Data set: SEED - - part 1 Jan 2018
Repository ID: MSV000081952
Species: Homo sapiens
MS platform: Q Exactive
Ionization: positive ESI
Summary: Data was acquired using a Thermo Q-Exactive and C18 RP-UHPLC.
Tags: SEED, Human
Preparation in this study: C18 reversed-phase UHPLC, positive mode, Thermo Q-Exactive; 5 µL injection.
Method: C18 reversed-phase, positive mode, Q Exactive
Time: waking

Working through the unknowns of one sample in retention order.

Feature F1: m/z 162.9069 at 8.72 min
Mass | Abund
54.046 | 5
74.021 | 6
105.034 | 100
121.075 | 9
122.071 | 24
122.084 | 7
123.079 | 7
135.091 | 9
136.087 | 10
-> Reads as inorganic or metal-containing ion. This scan alone may not settle the call. Confidence 0.78.

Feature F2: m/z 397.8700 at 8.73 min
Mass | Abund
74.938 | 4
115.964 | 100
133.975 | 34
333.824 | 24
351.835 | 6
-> Reads as inorganic or metal-containing ion. Confidence 0.80.

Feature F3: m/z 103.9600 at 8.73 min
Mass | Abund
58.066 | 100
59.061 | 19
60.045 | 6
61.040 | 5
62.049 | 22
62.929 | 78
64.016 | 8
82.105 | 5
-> No formula scored well. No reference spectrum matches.

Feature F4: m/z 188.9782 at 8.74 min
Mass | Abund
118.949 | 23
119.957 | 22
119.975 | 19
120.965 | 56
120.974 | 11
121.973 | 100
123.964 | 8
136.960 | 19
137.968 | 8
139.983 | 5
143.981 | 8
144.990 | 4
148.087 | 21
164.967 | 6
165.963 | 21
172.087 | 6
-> Reads as inorganic or metal-containing ion. Confidence 0.80.

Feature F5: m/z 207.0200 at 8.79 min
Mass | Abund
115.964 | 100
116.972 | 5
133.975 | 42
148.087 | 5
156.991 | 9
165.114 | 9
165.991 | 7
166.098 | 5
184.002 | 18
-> No formula scored well. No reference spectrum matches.

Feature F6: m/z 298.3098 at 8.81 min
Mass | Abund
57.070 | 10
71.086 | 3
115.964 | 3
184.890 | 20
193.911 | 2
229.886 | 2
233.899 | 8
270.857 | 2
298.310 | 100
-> The ion is C19H40NO+. This scan alone may not settle the call.

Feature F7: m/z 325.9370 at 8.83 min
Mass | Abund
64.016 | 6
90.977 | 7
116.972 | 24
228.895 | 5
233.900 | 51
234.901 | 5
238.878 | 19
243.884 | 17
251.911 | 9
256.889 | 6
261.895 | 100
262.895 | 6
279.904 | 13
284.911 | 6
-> Reads as inorganic or metal-containing ion. Confidence 0.80.

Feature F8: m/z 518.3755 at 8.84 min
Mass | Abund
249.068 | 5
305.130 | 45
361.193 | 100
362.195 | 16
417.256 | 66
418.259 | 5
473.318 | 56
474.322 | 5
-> Precursor loses C2H7N to 473.318. Candidate ion formulas, none certain: C31H53NO3P+ 0.26. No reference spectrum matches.
